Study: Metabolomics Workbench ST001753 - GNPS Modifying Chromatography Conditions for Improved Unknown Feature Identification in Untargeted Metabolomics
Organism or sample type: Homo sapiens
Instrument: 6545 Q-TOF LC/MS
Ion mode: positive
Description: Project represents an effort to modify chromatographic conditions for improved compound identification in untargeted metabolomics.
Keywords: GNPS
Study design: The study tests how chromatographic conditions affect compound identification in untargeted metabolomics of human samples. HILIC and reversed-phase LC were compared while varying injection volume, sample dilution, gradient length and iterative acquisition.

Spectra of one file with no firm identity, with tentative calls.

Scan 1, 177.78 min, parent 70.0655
> 41.0392, 0.56 <C3H5+ (CH3N lost)>
> 41.0622, 0.05
> 43.0302, 0.22
> 43.0542, 0.19 <C3H7+ (HCN lost)>
> 68.0473, 0.14
> 70.0648, 1.00 <C4H8N+ precursor>
Annotation: Ion formula C4H8N+; adduct and structure open.

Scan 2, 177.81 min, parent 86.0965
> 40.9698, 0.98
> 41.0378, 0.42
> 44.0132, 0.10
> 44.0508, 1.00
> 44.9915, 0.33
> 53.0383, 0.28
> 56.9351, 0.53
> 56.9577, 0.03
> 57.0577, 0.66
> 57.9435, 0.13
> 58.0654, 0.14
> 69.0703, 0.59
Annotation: Ion formula probably C5H12N+. This spectrum alone may not be enough to confirm it.

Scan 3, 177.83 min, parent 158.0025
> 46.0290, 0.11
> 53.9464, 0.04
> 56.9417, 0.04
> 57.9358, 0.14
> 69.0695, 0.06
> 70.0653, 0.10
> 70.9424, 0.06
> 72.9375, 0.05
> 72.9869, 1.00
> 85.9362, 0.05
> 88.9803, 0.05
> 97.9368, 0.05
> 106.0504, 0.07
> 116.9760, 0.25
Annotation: Likely inorganic or metal-containing ion.

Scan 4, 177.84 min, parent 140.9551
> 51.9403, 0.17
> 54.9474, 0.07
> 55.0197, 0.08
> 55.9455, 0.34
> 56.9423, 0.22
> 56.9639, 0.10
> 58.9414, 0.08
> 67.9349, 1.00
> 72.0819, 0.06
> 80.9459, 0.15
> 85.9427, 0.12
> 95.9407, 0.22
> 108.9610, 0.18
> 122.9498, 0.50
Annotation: Likely inorganic or metal-containing ion.

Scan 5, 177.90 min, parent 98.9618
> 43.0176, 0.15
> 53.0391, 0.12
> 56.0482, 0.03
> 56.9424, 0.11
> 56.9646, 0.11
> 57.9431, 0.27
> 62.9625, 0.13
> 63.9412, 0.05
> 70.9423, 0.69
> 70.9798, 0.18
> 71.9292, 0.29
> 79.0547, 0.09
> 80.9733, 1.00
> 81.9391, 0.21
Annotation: Likely inorganic or metal-containing ion. A better scan would help confirm this.

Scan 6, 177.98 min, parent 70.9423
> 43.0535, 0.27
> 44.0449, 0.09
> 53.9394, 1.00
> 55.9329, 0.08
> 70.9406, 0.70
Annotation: Likely inorganic or metal-containing ion.

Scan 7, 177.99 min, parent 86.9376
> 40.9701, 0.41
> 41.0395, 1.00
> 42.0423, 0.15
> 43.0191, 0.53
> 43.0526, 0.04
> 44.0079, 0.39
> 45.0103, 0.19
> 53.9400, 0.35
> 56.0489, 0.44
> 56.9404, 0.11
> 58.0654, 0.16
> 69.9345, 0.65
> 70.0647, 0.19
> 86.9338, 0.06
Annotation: Unassigned.

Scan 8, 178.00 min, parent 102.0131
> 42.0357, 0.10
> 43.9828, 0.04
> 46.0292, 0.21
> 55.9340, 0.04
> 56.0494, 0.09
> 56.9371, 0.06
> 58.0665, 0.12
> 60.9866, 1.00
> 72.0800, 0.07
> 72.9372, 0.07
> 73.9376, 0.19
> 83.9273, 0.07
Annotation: Likely inorganic or metal-containing ion.

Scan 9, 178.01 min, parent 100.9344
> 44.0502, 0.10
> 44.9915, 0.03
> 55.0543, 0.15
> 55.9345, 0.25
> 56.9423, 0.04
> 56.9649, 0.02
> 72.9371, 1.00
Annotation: Unknown.

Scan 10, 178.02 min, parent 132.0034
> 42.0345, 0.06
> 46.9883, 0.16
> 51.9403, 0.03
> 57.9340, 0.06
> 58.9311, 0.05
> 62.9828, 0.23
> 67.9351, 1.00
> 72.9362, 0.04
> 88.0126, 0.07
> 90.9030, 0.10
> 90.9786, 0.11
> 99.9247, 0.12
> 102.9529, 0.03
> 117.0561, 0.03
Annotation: Likely inorganic or metal-containing ion.

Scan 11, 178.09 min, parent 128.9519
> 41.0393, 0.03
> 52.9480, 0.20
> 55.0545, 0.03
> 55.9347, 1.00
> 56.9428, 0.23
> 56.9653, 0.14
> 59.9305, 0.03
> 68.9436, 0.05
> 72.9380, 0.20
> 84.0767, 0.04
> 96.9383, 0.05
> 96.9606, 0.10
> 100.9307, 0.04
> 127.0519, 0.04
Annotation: Likely inorganic or metal-containing ion.

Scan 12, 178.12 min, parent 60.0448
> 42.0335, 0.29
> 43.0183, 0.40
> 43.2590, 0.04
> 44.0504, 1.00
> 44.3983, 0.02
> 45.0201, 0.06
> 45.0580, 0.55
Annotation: Ion formula C2H6NO+; adduct and structure open.

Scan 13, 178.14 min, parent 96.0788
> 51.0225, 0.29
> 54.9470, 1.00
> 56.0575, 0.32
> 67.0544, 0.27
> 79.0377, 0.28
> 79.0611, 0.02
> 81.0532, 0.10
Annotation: Low-mass fragments fit 51.0225 C4H3+.

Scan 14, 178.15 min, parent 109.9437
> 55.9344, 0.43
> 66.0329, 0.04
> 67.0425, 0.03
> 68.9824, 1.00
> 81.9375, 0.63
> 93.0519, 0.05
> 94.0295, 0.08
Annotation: Likely inorganic or metal-containing ion.

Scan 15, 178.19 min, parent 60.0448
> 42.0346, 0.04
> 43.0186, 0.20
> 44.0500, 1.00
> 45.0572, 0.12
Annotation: Ion formula C2H6NO+; adduct and structure open.

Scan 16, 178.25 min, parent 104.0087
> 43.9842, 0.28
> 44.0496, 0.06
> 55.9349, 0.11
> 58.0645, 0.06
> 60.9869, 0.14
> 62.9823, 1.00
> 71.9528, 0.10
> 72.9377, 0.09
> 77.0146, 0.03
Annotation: Likely inorganic or metal-containing ion.

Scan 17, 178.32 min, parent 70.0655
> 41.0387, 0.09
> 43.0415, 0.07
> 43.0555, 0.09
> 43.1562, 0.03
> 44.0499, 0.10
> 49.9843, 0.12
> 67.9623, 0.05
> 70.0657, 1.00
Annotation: Ion formula C4H8N+; adduct and structure open.

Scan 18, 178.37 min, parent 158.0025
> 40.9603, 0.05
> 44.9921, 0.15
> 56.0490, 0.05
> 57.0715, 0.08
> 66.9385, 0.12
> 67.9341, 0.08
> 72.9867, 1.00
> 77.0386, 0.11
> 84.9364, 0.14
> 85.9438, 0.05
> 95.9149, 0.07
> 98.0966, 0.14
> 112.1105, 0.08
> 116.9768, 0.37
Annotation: Likely inorganic or metal-containing ion.

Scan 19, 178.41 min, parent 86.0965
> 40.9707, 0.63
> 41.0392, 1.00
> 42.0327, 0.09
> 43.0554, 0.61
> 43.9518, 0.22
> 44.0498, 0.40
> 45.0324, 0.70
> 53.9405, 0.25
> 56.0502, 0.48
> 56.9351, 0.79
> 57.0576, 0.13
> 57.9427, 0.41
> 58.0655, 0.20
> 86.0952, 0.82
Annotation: C5H12N+; most likely C5H11N as [M+H]+. No structure assigned.

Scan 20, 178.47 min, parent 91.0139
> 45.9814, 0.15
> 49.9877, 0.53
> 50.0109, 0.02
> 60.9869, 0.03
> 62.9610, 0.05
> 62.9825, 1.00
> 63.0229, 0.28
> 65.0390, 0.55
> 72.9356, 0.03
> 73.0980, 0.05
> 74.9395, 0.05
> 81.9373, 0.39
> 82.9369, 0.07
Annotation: Likely inorganic or metal-containing ion.

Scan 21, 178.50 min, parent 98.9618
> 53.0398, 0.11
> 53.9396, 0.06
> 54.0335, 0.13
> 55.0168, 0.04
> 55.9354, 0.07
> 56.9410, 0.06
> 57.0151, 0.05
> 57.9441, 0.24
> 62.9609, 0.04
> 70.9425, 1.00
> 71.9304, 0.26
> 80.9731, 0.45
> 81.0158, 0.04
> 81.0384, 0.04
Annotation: Likely inorganic or metal-containing ion.

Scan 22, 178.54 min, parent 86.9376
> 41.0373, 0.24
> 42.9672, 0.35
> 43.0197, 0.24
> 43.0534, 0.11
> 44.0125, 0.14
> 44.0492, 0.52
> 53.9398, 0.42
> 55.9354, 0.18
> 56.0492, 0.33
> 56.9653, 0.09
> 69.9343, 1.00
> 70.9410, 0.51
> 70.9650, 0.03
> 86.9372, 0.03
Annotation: No confident match or formula.

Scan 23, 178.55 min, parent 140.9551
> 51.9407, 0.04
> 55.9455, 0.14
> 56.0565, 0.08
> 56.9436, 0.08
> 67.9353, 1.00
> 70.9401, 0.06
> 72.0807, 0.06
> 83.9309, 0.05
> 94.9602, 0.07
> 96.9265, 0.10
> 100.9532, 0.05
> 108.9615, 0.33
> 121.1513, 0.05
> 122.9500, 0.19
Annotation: Likely inorganic or metal-containing ion.

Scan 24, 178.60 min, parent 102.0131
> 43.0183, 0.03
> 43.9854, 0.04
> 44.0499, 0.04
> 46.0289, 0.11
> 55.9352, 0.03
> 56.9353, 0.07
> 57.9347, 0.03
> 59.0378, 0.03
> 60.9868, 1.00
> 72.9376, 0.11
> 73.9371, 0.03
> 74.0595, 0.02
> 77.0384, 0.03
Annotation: Likely inorganic or metal-containing ion.

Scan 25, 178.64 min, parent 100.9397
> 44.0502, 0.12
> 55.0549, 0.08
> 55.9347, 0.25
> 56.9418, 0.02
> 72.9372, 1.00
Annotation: Likely inorganic or metal-containing ion.

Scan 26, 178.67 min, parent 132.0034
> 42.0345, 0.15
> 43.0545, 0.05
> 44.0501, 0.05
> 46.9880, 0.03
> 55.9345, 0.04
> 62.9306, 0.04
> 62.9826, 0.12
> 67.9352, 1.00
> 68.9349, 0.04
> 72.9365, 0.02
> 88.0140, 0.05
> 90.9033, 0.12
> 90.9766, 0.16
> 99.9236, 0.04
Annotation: Likely inorganic or metal-containing ion.

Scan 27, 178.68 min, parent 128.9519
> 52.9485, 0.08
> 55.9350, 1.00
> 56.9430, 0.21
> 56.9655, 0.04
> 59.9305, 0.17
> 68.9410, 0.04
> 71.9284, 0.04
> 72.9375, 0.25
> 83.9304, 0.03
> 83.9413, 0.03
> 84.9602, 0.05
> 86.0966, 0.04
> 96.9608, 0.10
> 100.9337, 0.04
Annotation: Likely inorganic or metal-containing ion.

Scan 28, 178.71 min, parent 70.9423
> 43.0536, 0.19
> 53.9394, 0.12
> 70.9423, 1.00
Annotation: Likely inorganic or metal-containing ion.

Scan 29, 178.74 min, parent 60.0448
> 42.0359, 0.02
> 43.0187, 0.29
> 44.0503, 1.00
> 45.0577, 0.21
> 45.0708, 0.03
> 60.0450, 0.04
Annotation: Ion formula C2H6NO+; adduct and structure open.
